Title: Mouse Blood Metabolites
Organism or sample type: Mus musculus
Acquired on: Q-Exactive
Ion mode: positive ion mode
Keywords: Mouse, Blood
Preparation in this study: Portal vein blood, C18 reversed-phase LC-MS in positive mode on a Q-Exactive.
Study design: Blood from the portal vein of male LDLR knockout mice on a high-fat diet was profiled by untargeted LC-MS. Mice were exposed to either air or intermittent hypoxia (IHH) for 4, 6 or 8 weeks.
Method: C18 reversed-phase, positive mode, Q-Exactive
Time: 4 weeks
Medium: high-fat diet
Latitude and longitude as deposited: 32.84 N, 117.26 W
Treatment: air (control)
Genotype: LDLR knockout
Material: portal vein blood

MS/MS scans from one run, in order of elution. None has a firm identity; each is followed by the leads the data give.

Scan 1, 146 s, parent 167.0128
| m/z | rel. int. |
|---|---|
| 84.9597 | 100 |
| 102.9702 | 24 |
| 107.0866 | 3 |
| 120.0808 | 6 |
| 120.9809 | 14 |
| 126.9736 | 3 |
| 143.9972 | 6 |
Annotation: Reads as inorganic or metal-containing ion. Estimated probability 0.80.

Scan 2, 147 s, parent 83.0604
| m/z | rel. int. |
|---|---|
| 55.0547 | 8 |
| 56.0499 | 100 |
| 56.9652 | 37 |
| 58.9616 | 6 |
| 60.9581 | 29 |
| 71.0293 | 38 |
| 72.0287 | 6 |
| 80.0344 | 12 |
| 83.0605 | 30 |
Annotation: Ion formula C4H7N2+; adduct and structure open. This scan alone may not settle the call.

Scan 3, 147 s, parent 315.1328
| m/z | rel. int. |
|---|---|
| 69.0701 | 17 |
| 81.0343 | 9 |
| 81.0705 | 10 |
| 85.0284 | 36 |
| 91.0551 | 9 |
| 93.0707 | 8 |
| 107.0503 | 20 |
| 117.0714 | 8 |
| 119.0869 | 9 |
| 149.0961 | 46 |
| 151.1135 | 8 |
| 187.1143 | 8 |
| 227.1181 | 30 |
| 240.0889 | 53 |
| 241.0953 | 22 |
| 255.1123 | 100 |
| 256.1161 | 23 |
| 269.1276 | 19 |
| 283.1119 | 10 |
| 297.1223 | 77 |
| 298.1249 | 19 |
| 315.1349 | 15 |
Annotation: Likely formula C17H18N2O4 ([M+H]+, ion C17H19N2O4+). Estimated probability 0.84.
Peaks:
  69.0701 C5H9+
  81.0343 C5H5O+
  81.0705 C6H9+
  85.0284 C4H5O2+
  91.0551 C7H7+
  93.0707 C7H9+
  107.0503 C7H7O+
  149.0961 C10H13O+
  227.1181 C14H15N2O+ loss of C3H4O3
  240.0889 C14H12N2O2+•
  255.1123 C15H15N2O2+ loss of C2H4O2
  269.1276 C16H17N2O2+ loss of CH2O2
  297.1223 C17H17N2O3+ loss of H2O
  315.1349 precursor

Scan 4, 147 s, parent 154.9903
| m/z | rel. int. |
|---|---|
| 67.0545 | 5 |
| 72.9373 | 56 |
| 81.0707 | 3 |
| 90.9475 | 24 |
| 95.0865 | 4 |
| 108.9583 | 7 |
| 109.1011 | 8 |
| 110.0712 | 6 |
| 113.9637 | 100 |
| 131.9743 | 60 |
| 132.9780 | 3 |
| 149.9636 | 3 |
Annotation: Reads as inorganic or metal-containing ion. Estimated probability 0.80.

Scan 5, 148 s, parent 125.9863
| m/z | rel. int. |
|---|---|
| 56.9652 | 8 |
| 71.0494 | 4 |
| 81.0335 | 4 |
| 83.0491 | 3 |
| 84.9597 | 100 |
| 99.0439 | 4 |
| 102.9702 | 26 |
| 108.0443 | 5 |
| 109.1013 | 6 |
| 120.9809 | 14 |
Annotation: Probably not a sample metabolite as such: calcium adduct ion, CaC3H4NO2+. Estimated probability 0.65.

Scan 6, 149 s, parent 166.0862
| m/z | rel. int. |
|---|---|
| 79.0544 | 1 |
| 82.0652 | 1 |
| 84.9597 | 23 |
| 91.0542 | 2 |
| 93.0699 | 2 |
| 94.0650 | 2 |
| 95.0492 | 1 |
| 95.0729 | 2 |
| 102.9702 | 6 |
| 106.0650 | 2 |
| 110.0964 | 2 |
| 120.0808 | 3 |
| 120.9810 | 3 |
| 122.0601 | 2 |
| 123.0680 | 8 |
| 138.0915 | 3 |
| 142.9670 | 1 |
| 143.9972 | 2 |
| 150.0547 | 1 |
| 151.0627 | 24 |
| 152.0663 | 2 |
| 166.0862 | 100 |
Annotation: Likely formula C9H11NO2 ([M+H]+, ion C9H12NO2+). Estimated probability 0.77.
Peaks:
  79.0544 C6H7+ loss of C3H5NO2
  82.0652 C5H8N+ loss of C4H4O2
  91.0542 C7H7+ loss of C2H5NO2
  93.0699 C7H9+ loss of C2H3NO2
  94.0650 C6H8N+ loss of C3H4O2
  95.0492 C6H7O+ loss of C3H5NO
  106.0650 C7H8N+ loss of C2H4O2
  110.0964 C7H12N+ loss of C2O2
  120.0808 C8H10N+ loss of CH2O2
  122.0601 C7H8NO+ loss of C2H4O
  123.0680 C7H9NO+•
  138.0915 C8H12NO+ loss of CO
  150.0547 C8H8NO2+ loss of CH4
  151.0627 C8H9NO2+•
  166.0862 precursor

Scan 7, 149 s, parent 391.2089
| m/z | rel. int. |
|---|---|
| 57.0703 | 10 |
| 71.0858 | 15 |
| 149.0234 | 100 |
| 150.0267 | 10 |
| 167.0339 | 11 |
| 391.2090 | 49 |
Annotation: Likely formula C20H32O6 ([M+Na]+, ion C20H32NaO6+). Another ion of the same compound would help confirm this. Estimated probability 0.79.
Peaks:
  57.0703 C4H9+
  71.0858 C5H11+
  149.0234 C8H5O3+
  167.0339 C8H7O4+
  391.2090 precursor

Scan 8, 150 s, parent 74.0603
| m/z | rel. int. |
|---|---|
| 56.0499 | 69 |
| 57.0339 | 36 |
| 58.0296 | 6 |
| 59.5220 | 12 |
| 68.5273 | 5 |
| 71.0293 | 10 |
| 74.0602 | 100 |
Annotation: Likely formula C3H7NO ([M+H]+, ion C3H8NO+). Estimated probability 0.98.
Ranked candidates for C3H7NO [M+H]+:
  Aminoacetone, CC(=O)CN 39%
  Propanamide, CCC(N)=O 4%
  3-Aminopropanal, NCCC=O 3%
  none of these 54%
Peaks:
  56.0499 C3H6N+ loss of H2O
  57.0339 C3H5O+ loss of NH3
  58.0296 C2H4NO+ loss of CH4
  74.0602 precursor

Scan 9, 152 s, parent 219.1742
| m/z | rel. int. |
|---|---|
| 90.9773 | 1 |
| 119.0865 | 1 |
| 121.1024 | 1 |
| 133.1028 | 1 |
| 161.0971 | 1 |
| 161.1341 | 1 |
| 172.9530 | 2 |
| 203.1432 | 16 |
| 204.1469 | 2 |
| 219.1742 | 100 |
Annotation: Ion formula C15H23O+; adduct and structure open. This scan alone may not settle the call. Estimated probability 0.98.
Ranked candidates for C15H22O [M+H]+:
  3,5-Di-tert-butylbenzaldehyde, CC(C)(C)c1cc(C=O)cc(C(C)(C)C)c1 17%
  none of these 83%
Peaks:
  119.0865 C9H11+
  203.1432 C14H19O+ loss of CH4
  219.1742 precursor

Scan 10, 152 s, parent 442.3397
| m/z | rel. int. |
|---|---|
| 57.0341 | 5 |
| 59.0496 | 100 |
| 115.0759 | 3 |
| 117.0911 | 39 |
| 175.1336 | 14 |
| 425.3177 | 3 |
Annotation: [M+NH4]+ of C21H44O8, probably PPG (7), CC(O)COC(C)COC(C)COC(C)COC(C)COC(C)COC(C)CO. Estimated probability 0.85.
Ranked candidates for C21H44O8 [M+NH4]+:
  PPG (7), CC(O)COC(C)COC(C)COC(C)COC(C)COC(C)COC(C)CO 85%
  CC(O)COCC(C)OCC(C)OCC(C)OCC(C)OCC(C)OCC(C)O 3%
  none of these 12%
Peaks:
  57.0341 C3H5O+
  59.0496 C3H7O+
  117.0911 C6H13O2+
  175.1336 C9H19O3+

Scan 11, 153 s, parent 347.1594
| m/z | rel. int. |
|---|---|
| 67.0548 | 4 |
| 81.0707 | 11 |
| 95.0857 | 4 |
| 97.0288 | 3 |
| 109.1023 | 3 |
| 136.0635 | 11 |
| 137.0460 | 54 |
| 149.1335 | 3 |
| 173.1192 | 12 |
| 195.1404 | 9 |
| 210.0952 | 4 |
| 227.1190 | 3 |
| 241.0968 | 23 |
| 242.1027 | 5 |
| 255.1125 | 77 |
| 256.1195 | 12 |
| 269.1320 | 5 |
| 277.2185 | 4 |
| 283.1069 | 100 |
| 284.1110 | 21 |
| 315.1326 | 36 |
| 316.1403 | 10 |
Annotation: Best ion formula, uncertain: C18H23N2O5+. Estimated probability 0.67.
Peaks:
  81.0707 C6H9+
  136.0635 C7H8N2O+•
  137.0460 C7H7NO2+•
  173.1192 C12H15N+•
  241.0968 C14H13N2O2+
  255.1125 C15H15N2O2+ loss of C3H8O3
  256.1195 C12H18NO5+ loss of C6H5N
  283.1069 C16H15N2O3+ loss of C2H8O2
  315.1326 C17H19N2O4+ loss of CH4O

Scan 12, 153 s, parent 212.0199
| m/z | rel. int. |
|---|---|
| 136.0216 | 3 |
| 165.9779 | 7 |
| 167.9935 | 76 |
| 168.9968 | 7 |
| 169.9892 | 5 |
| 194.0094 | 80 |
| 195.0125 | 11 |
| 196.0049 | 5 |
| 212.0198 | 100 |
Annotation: [M+H]+ of C9H9NOS2, probably 2-(1,3-benzothiazol-2-ylsulfanyl)ethanol, OCCSc1nc2ccccc2s1. Estimated probability 0.79.
Ranked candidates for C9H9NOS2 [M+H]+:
  2-(1,3-benzothiazol-2-ylsulfanyl)ethanol, OCCSc1nc2ccccc2s1 79%
  none of these 21%
Peaks:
  165.9779 C7H4NS2+ loss of C2H6O
  167.9935 C7H6NS2+ loss of C2H4O
  194.0094 C9H8NS2+ loss of H2O
  212.0198 precursor

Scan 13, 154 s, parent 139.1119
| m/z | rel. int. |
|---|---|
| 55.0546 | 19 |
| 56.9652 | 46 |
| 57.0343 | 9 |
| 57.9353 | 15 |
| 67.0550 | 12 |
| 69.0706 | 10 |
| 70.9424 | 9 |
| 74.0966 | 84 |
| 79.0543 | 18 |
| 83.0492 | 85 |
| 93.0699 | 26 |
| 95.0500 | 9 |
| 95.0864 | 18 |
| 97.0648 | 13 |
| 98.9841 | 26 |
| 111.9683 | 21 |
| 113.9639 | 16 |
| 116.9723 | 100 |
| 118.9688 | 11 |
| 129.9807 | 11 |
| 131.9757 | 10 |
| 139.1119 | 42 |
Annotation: Ion formula C9H15O+; adduct and structure open. Some main peaks are unassigned, so the spectrum may be mixed.

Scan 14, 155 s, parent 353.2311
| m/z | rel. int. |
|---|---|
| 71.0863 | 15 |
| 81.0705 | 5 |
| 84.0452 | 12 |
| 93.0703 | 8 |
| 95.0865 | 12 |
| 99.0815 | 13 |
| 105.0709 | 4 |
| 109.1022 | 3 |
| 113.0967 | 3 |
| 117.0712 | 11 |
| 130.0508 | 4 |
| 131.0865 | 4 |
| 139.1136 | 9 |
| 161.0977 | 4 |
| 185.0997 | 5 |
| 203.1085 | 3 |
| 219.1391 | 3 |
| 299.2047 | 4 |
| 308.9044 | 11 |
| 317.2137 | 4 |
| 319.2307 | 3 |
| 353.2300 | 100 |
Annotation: Best ion formula, uncertain: C20H33O5+.

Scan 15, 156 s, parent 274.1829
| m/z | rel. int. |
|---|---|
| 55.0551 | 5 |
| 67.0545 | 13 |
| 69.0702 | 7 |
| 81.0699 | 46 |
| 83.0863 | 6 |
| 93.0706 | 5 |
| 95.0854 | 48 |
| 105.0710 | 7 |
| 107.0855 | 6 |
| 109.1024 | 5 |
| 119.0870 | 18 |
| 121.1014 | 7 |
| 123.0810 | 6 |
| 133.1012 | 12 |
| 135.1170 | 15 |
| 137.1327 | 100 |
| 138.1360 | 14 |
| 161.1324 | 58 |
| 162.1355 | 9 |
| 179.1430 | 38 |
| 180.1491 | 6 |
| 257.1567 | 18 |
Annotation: Best ion formula, uncertain: C14H28NO2S+. Estimated probability 0.71.
Peaks:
  55.0551 C4H7+
  67.0545 C5H7+
  69.0702 C5H9+
  81.0699 C6H9+
  83.0863 C6H11+
  93.0706 C7H9+
  95.0854 C7H11+
  105.0710 C8H9+
  107.0855 C8H11+
  121.1014 C9H13+
  123.0810 C8H11O+
  133.1012 C10H13+
  135.1170 C10H15+
  137.1327 C10H17+
  161.1324 C12H17+
  179.1430 C12H19O+ loss of C2H9NOS
  257.1567 C14H25O2S+ loss of NH3

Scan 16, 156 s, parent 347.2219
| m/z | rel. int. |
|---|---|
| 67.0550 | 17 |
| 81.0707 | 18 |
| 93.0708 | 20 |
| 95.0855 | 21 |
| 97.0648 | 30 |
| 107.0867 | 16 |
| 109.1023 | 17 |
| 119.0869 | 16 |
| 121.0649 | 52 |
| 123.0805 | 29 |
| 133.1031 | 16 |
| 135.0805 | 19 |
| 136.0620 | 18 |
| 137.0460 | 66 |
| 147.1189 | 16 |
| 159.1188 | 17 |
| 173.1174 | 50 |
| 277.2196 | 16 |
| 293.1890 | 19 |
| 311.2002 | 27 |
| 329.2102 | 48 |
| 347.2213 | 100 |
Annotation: [M+H]+ of C21H30O4; best candidate, uncertain: Corticosterone, CC12CCC(=O)C=C1CCC1C2C(O)CC2(C)C(C(=O)CO)CCC12. Likely class: Steroids and steroid derivatives. Estimated probability 0.64.
Ranked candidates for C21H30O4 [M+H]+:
  Corticosterone, CC12CCC(=O)C=C1CCC1C2C(O)CC2(C)C(C(=O)CO)CCC12 64%
  6beta-hydroxy-11-deoxycorticosterone, CC12CCC(=O)C=C1C(O)CC1C2CCC2(C)C(C(=O)CO)CCC12 7%
  CC(=O)C1CCC2(O)C3C(O)CC4=CC(=O)CCC4(C)C3CCC12C 6%
  CC(=O)C1CCC2(O)C3CCC4=CC(=O)CCC4(C)C3C(O)CC12C 5%
  21-Deoxycortisol, CC(=O)C1(O)CCC2C3CCC4=CC(=O)CCC4(C)C3C(O)CC21C 4%
  none of these 14%
Peaks:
  67.0550 C5H7+
  81.0707 C6H9+
  93.0708 C7H9+
  95.0855 C7H11+
  97.0648 C6H9O+
  107.0867 C8H11+
  109.1023 C8H13+
  121.0649 C8H9O+
  123.0805 C8H11O+
  135.0805 C9H11O+
  173.1174 C9H17O3+
  293.1890 C21H25O+ loss of 3 H2O
  311.2002 C21H27O2+ loss of 2 H2O
  329.2102 C21H29O3+ loss of H2O
  347.2213 precursor

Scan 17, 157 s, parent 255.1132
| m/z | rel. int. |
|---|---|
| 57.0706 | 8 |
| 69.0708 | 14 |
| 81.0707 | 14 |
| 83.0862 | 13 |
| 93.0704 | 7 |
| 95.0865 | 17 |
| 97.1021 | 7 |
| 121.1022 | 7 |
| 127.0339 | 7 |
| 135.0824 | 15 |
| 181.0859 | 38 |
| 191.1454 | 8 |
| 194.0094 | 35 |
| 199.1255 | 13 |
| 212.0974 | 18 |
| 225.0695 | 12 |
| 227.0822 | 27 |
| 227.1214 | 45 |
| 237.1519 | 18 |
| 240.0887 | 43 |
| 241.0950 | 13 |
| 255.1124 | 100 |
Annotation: Likely formula C15H14N2O2 ([M+H]+, ion C15H15N2O2+).

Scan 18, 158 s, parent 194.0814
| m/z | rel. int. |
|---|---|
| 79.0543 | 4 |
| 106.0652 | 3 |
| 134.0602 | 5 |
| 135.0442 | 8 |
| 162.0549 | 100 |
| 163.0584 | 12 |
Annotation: Likely formula C10H11NO3 ([M+H]+, ion C10H12NO3+). Estimated probability 0.85.
Peaks:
  134.0602 C8H8NO+ loss of C2H4O2
  135.0442 C8H7O2+ loss of C2H5NO
  162.0549 C9H8NO2+ loss of CH4O

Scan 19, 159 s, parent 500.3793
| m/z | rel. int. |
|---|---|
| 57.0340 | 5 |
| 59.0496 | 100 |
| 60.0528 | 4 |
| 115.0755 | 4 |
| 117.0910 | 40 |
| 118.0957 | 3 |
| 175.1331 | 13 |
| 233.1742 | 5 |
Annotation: [M+NH4]+ of C24H50O9, probably PPG (8), CC(O)COC(C)COC(C)COC(C)COC(C)COC(C)COC(C)COC(C)CO. Estimated probability 0.72.
Ranked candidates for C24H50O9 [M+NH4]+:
  PPG (8), CC(O)COC(C)COC(C)COC(C)COC(C)COC(C)COC(C)COC(C)CO 72%
  CC(O)COC(C)COC(C)COC(C)COCC(C)OCC(C)OCC(C)OCC(C)O 6%
  none of these 22%
Peaks:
  57.0340 C3H5O+
  59.0496 C3H7O+
  115.0755 C6H11O2+
  117.0910 C6H13O2+
  175.1331 C9H19O3+
  233.1742 C12H25O4+

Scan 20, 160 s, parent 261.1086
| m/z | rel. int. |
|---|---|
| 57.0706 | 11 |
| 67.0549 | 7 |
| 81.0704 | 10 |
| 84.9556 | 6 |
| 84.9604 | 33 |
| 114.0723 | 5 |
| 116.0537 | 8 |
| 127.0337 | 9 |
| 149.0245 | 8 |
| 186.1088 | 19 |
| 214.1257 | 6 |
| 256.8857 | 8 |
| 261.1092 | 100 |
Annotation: Best ion formula, uncertain: C13H18NaO4+. Another ion of the same compound would help confirm this.

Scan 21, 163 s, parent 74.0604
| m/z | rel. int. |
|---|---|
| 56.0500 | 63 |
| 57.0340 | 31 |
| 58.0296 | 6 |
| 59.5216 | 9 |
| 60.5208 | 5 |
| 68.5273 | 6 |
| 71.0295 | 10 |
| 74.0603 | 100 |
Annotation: Likely formula C3H7NO ([M+H]+, ion C3H8NO+). Estimated probability 0.98.
Ranked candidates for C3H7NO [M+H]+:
  Aminoacetone, CC(=O)CN 39%
  Propanamide, CCC(N)=O 4%
  3-Aminopropanal, NCCC=O 3%
  none of these 54%
Peaks:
  56.0500 C3H6N+ loss of H2O
  57.0340 C3H5O+ loss of NH3
  58.0296 C2H4NO+ loss of CH4
  74.0603 precursor

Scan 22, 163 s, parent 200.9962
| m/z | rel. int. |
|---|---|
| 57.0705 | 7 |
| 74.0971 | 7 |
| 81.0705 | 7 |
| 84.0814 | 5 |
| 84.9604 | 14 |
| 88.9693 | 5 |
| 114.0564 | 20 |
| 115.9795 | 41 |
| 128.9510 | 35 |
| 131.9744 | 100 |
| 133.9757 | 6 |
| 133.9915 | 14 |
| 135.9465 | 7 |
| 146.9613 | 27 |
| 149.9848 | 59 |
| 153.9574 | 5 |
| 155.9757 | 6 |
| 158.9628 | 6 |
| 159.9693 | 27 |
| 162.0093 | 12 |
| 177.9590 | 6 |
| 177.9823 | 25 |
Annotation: Reads as inorganic or metal-containing ion. Estimated probability 0.80.
